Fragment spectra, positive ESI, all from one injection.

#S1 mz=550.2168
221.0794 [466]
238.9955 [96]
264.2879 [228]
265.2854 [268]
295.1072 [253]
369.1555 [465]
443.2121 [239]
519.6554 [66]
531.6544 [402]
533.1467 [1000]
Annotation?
Reads as siloxane background ion. A better scan would help confirm this. (p = 0.93). It comes off at 58.7 min.

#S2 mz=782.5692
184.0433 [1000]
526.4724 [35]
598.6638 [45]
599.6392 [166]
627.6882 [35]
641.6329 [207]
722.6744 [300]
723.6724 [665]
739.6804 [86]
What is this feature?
Likely the lipid PC 36:4 (C44H80NO8P, [M+H]+). Much of the strong signal is not assigned to this ion. It comes off at 56.6 min.

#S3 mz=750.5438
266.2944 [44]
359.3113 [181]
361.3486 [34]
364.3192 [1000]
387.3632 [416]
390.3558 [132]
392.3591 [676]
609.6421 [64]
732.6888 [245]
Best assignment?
The ion is C43H77NO7P+. Class: Glycerophospholipids. A better scan would help confirm this. (p = 0.98). It comes off at 57.0 min.

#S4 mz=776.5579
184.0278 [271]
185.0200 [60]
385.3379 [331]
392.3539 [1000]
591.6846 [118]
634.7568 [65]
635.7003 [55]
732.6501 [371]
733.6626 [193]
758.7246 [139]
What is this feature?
The ion is C45H79NO7P+. Class: Glycerophospholipids. A better scan would help confirm this. (p = 0.95). It comes off at 58.9 min.

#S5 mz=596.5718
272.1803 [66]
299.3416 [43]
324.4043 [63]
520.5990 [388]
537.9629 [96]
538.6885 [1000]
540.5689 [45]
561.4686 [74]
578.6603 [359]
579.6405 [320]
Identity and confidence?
Reads as inorganic or metal-containing ion. (p = 0.65). It comes off at 55.7 min.

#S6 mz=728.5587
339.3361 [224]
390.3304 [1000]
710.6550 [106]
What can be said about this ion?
Likely the lipid PE 36:1 (C41H80NO8P, [M+H-H2O]+). (p = 0.71). It comes off at 58.4 min.

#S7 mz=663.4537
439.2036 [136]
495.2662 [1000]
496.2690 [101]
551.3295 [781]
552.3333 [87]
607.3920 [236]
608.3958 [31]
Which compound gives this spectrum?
Tentatively Tris(2,4-di-tert-butylphenyl)phosphate, CC(C)(C)c1ccc(OP(=O)(Oc2ccc(C(C)(C)C)cc2C(C)(C)C)Oc2ccc(C(C)(C)C)cc2C(C)(C)C)c(C(C)(C)C)c1 (C42H63O4P, [M+H]+). Class: Organic phosphoric acids and derivatives. (p = 0.64). It comes off at 58.5 min.
Chance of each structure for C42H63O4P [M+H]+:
- Tris(2,4-di-tert-butylphenyl)phosphate, CC(C)(C)c1ccc(OP(=O)(Oc2ccc(C(C)(C)C)cc2C(C)(C)C)Oc2ccc(C(C)(C)C)cc2C(C)(C)C)c(C(C)(C)C)c1 0.64
- none of these 0.36

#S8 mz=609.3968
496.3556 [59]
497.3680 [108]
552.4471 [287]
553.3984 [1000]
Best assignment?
Ion formula probably C38H56O4P+. What was isolated is the M+2 isotope of that ion. It comes off at 58.7 min.

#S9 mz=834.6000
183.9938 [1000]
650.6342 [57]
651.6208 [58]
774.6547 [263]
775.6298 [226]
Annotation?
Likely formula C48H84NO8P ([M+H]+, ion C48H85NO8P+). A better scan would help confirm this. (p = 0.71). It comes off at 56.8 min.

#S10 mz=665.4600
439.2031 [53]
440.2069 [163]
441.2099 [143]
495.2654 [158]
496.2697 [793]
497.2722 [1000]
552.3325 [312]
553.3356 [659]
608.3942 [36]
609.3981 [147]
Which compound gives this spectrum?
Ion formula probably C42H64O4P+. What was isolated is the M+2 isotope of that ion. It comes off at 58.5 min.

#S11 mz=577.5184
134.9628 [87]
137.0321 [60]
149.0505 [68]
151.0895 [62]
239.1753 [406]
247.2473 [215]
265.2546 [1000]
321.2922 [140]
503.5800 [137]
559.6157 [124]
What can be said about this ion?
Ion formula probably C37H69O4+. It comes off at 56.5 min.

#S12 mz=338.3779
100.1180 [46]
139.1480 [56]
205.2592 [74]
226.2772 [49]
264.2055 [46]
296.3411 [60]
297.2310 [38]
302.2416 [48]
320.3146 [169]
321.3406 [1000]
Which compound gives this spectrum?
Ion formula probably C23H48N+. It comes off at 57.4 min.

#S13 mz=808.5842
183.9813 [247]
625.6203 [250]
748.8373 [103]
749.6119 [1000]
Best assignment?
Ion formula probably C46H83NO8P+. It comes off at 57.2 min.

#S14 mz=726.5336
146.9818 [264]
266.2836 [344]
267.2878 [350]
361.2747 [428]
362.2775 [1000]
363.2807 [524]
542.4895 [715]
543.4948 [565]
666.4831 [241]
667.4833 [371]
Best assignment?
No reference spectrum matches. Formula: undetermined. It comes off at 55.6 min.

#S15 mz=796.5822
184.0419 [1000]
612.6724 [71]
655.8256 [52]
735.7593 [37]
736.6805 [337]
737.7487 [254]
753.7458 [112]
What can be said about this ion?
Ion formula probably C45H83NO8P+. A better scan would help confirm this. It comes off at 55.9 min.

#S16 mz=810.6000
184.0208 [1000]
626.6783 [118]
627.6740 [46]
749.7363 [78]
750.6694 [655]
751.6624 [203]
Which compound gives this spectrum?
Ion formula probably C46H85NO8P+. It comes off at 57.6 min.

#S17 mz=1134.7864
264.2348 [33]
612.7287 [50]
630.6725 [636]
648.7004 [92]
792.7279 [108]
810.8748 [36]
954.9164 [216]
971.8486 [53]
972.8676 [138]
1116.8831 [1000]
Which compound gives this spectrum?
Ion formula probably C60H112NO18+. A better scan would help confirm this. Much of the strong signal is not assigned to this ion. It comes off at 58.7 min.

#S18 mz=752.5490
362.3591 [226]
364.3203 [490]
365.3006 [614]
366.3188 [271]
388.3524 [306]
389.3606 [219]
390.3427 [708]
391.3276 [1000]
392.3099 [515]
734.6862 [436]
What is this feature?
Ion formula probably C43H77NO7P+. What was isolated is the M+2 isotope of that ion. It comes off at 55.9 min.

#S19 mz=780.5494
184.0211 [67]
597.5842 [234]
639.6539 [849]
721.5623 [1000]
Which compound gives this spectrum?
The ion is C42H80NNaO8P+. A better scan would help confirm this. It comes off at 55.8 min.

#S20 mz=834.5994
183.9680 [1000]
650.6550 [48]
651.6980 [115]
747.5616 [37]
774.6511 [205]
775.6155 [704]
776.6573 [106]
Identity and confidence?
Ion formula probably C48H85NO8P+. A better scan would help confirm this. Much of the strong signal is not assigned to this ion. It comes off at 57.9 min.

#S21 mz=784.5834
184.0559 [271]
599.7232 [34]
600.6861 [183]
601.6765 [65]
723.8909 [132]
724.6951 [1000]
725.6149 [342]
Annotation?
Ion formula probably C44H83NO8P+. Much of the strong signal is not assigned to this ion. It comes off at 57.2 min.

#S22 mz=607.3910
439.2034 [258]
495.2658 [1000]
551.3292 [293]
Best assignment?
Assigned ions: 551.3292 C34H48O4P+, 495.2658 C30H40O4P+, 439.2034 C26H32O4P+. Likely formula C38H55O4P ([M+H]+, ion C38H56O4P+). Class: Organic phosphoric acids and derivatives. (p = 0.88). It comes off at 58.5 min.
Chance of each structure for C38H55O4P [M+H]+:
- CC(C)(C)c1ccc(OP(=O)(Oc2ccc(C(C)(C)C)cc2C(C)(C)C)Oc2ccc(C(C)(C)C)cc2C(C)(C)C)cc1 (in silico) 0.16
- (2-tert-butylphenyl) bis(2,4-ditert-butylphenyl) phosphate, CC(C)(C)c1ccc(OP(=O)(Oc2ccccc2C(C)(C)C)Oc2ccc(C(C)(C)C)cc2C(C)(C)C)c(C(C)(C)C)c1 0.04
- none of these 0.80

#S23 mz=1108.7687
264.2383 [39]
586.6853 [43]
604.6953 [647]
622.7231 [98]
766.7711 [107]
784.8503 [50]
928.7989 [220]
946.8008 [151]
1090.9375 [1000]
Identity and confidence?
Ion formula probably C58H110NO18+. A better scan would help confirm this. Much of the strong signal is not assigned to this ion. It comes off at 58.8 min.

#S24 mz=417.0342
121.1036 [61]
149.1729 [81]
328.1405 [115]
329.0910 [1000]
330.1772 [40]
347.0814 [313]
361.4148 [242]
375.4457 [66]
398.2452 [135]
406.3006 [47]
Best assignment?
Reads as inorganic or metal-containing ion. A better scan would help confirm this. (p = 0.78). It comes off at 55.3 min.

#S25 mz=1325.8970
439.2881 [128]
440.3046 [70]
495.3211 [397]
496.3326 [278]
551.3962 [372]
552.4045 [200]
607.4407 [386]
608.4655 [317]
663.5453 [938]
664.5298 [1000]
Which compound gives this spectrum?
Ion formula probably C84H127O8P2+. This ion alone may not settle the call. Much of the strong signal is not assigned to this ion. It comes off at 58.6 min.

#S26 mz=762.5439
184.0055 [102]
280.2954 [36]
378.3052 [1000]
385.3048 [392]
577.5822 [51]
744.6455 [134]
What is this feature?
The ion is C44H77NO7P+. Class: Glycerophospholipids. A better scan would help confirm this. (p = 0.97). It comes off at 56.6 min.

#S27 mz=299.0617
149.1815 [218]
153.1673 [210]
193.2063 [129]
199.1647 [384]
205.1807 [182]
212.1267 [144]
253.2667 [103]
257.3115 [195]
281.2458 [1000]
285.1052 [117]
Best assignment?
Ion formula probably C12H16N2O3PS+. A better scan would help confirm this. Much of the strong signal is not assigned to this ion. It comes off at 55.5 min.

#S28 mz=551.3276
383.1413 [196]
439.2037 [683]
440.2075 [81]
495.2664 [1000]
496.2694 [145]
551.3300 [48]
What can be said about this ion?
Assigned ions: 495.2664 C30H40O4P+, 439.2037 C26H32O4P+, 383.1413 C22H24O4P+. Likely formula C34H47O4P ([M+H]+, ion C34H48O4P+). (p = 0.75). It comes off at 58.6 min.
Chance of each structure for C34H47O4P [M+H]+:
- bis(2,4-ditert-butylphenyl) phenyl phosphate, CC(C)(C)c1ccc(OP(=O)(Oc2ccccc2)Oc2ccc(C(C)(C)C)cc2C(C)(C)C)c(C(C)(C)C)c1 0.19
- CC(C)(C)c1ccc(OP(=O)(Oc2ccc(C(C)(C)C)cc2)Oc2ccc(C(C)(C)C)cc2C(C)(C)C)cc1 (in silico) 0.03
- none of these 0.78

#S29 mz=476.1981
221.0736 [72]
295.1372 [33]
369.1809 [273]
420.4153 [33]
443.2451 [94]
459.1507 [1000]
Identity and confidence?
Reads as siloxane background ion. A better scan would help confirm this. (p = 0.93). It comes off at 55.6 min.

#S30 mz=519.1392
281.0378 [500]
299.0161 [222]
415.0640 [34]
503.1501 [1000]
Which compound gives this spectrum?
Reads as siloxane background ion. A better scan would help confirm this. (p = 0.93). It comes off at 55.3 min.

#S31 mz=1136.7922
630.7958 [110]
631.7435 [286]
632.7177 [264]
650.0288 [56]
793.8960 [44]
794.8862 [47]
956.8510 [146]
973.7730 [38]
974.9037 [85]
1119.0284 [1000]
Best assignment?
Ion formula probably C60H112NO18+. What was isolated is the M+2 isotope of that ion. It comes off at 58.9 min.

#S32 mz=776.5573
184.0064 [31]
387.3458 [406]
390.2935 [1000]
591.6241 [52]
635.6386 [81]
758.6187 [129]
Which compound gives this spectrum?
A weak lead: PE 40:5, C45H80NO8P, [M+H-H2O]+. (p = 0.53). It comes off at 56.3 min.

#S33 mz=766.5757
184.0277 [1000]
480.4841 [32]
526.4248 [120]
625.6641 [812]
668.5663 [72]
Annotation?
Ion formula probably C44H81NO7P+. Class: Glycerophospholipids. (p = 0.72). It comes off at 56.1 min.

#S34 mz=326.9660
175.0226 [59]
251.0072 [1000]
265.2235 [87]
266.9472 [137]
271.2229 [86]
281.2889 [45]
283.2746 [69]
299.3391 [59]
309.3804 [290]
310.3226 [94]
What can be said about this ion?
Reads as inorganic or metal-containing ion. A better scan would help confirm this. (p = 0.71). It comes off at 55.3 min.

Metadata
Source: Homo sapiens
MS platform: LTQ Orbitrap Velos
This injection: material: primary lung fibroblasts; method: lipidomics LC-MS/MS, positive mode, HSS T3, LTQ Orbitrap Velos; treatment: mock infection (no virus); time: 0 h
Data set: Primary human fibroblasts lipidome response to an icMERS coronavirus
